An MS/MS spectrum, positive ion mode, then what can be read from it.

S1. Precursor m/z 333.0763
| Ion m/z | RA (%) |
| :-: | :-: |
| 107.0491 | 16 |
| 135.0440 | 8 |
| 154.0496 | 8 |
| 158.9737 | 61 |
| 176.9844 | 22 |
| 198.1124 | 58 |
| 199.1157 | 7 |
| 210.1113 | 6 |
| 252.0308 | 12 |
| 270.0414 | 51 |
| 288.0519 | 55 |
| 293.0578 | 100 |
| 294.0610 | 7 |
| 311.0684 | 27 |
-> Tentative composition C20H13O5+. This scan alone may not settle the call. Some main peaks are unassigned, so the spectrum may be mixed. RT 231 s.

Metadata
Acquired on: Q Exactive
Preparation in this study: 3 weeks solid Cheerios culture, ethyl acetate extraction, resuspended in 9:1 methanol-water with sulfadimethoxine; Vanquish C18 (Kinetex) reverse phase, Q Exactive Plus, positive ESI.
This injection: material: altertoxin II; extract: ethyl acetate; run type: standard; method: C18 reverse phase, positive ESI, Q Exactive
Data set: Chemical and Genetic Fungal Diversity
